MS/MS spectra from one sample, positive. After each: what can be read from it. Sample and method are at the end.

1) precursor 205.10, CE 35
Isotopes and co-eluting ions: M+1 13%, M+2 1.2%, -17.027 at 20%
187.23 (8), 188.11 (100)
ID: Best ion formula, uncertain: C11H13N2O2+. This spectrum alone may not be enough to confirm it. tR 1097 s.

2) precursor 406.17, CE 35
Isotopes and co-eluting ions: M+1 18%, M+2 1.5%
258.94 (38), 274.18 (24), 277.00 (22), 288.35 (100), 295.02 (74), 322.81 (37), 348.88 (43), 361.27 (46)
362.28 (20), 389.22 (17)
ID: Best ion formula, uncertain: C17H28NO10+. This spectrum alone may not be enough to confirm it. tR 1098 s.

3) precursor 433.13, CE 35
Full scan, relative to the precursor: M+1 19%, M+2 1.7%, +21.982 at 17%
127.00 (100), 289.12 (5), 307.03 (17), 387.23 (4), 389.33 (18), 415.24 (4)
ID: Best ion formula, uncertain: C18H25O12+. This spectrum alone may not be enough to confirm it. tR 1108 s.

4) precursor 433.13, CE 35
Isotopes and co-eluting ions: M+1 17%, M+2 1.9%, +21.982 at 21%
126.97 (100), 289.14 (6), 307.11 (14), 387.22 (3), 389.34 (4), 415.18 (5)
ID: Best ion formula, uncertain: C18H25O12+. This spectrum alone may not be enough to confirm it. tR 1116 s.

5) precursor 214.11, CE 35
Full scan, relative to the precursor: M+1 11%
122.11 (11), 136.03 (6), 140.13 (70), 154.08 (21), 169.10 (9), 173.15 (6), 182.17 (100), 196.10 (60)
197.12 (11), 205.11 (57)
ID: Best ion formula, uncertain: C10H16NO4+. This spectrum alone may not be enough to confirm it. tR 1117 s.

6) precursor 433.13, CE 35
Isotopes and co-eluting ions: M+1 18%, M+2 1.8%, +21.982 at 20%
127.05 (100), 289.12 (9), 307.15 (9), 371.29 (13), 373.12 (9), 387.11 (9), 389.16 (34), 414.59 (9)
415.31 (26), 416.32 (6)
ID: Best ion formula, uncertain: C18H25O12+. This spectrum alone may not be enough to confirm it. tR 1119 s.

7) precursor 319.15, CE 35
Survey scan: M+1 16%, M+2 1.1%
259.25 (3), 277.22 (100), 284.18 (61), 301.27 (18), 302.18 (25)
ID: Best ion formula, uncertain: C18H23O5+. This spectrum alone may not be enough to confirm it. tR 1123 s.

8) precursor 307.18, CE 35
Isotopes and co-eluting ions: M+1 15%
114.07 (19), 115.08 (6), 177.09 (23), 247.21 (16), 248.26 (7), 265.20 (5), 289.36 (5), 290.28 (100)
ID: Best ion formula, uncertain: C15H23N4O3+. This spectrum alone may not be enough to confirm it. tR 1125 s.

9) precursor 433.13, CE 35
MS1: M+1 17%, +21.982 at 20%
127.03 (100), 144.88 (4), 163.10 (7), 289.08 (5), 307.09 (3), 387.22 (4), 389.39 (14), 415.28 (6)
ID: Best ion formula, uncertain: C18H25O12+. This spectrum alone may not be enough to confirm it. tR 1125 s.

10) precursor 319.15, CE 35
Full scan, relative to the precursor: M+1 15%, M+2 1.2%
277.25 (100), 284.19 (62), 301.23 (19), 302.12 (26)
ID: Best ion formula, uncertain: C18H23O5+. This spectrum alone may not be enough to confirm it. tR 1126 s.

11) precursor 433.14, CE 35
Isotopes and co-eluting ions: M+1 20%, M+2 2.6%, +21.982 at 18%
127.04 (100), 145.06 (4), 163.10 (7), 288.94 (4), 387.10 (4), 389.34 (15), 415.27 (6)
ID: Best ion formula, uncertain: C18H25O12+. This spectrum alone may not be enough to confirm it. tR 1127 s.

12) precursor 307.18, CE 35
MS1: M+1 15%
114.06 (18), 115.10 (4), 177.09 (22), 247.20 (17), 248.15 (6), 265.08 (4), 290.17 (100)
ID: Best ion formula, uncertain: C15H23N4O3+. This spectrum alone may not be enough to confirm it. tR 1127 s.

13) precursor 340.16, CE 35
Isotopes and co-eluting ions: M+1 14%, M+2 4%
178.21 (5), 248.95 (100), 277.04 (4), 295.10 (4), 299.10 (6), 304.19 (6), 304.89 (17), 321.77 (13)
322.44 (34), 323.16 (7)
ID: Best ion formula, uncertain: C13H26NO9+. This spectrum alone may not be enough to confirm it. tR 1132 s.

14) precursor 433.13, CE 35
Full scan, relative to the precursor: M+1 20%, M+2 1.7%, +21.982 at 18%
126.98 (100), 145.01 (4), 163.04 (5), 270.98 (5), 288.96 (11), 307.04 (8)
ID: Best ion formula, uncertain: C18H25O12+. This spectrum alone may not be enough to confirm it. tR 1143 s.

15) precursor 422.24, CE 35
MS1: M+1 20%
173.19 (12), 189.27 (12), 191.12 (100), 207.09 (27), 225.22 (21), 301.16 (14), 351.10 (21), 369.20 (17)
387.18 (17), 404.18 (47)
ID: Best ion formula, uncertain: C19H36NO9+. This spectrum alone may not be enough to confirm it. tR 1143 s.

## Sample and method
Listed for the study as a whole: Medicago truncatula, blank sample
MS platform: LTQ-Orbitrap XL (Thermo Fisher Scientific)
This injection: organism: Medicago truncatula; treatment: Unlabeled; cultivar: Jemalong A17; tissue: shoot
Title: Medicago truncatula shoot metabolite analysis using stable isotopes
